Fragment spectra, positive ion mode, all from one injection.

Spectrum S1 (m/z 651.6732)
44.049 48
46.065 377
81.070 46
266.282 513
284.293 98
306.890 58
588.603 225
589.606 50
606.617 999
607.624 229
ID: Neutral losses: C2H7N to 606.617. Low-mass fragments fit 46.065 C2H8N+. No formula scored well. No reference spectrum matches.

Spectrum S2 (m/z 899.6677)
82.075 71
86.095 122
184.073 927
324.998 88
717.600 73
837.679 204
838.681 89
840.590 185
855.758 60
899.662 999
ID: Neutral losses: C3H9N to 840.590. Low-mass fragments fit 86.095 C5H12N+. No formula scored well. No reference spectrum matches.

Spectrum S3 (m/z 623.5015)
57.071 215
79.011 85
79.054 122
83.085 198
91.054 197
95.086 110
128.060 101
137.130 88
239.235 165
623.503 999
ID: Low-mass fragments fit 95.086 C7H11+, 91.054 C7H7+, 83.085 C6H11+, 79.054 C6H7+, 57.071 C4H9+. No formula scored well. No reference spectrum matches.

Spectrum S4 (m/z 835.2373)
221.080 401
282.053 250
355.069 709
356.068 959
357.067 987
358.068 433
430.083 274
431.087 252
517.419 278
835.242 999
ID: No formula scored well. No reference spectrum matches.

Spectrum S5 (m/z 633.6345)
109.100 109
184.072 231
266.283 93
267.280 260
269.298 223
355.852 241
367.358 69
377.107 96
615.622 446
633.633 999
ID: Neutral losses: H2O to 615.622. No formula scored well. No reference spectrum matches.

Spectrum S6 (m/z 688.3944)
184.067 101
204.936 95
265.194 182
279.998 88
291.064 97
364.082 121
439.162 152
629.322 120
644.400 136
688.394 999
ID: Neutral losses: CO2 to 644.400, C3H9N to 629.322. No formula scored well. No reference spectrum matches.

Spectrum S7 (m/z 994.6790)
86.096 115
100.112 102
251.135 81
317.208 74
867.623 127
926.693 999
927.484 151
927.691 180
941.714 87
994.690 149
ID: Low-mass fragments fit 100.112 C6H14N+, 86.096 C5H12N+. No formula scored well. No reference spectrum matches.

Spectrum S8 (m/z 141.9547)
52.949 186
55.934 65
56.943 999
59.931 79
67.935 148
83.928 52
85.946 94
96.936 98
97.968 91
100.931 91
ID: Reads as inorganic or metal-containing ion. Confidence 0.80.

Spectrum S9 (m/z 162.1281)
44.050 999 C2H6N+
53.939 172
72.081 597 C4H10N+ loss of C7H6
76.931 60
83.931 48
98.935 67
100.109 115
101.954 127
118.123 129
162.130 143
ID: Tentative composition C11H16N+. A better scan would help confirm this. Confidence 0.70.

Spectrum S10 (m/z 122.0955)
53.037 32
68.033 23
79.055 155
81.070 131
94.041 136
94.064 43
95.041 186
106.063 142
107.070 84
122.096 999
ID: The ion is C8H12N+.

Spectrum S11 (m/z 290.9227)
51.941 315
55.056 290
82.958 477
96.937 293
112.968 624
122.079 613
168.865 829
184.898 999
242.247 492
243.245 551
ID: No formula scored well. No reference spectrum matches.

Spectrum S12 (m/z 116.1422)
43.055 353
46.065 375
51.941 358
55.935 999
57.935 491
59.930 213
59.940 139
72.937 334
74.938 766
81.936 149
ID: Low-mass fragments fit 46.065 C2H8N+, 43.055 C3H7+. No formula scored well. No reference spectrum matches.

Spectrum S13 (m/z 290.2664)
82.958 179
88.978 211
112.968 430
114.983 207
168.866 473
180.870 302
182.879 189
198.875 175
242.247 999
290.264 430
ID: Tentative composition C16H36NO3+. Some main peaks are unassigned, so the spectrum may be mixed.

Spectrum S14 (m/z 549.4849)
69.069 96 C5H9+
71.086 96 C5H11+
81.070 94 C6H9+
83.085 168 C6H11+
85.100 92 C6H13+
95.086 157 C7H11+
121.101 140 C9H13+
239.235 149 C16H31O+
253.197 80
549.488 999 precursor
ID: Tentative composition C35H65O4+.

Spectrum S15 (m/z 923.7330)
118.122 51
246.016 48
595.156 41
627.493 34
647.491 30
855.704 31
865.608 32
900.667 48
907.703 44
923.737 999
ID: Low-mass fragments fit 118.122 C6H16NO+. No formula scored well. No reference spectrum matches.

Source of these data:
Organism or sample type: Homo sapiens
Mass spectrometer: 6545 Q-TOF LC/MS
Study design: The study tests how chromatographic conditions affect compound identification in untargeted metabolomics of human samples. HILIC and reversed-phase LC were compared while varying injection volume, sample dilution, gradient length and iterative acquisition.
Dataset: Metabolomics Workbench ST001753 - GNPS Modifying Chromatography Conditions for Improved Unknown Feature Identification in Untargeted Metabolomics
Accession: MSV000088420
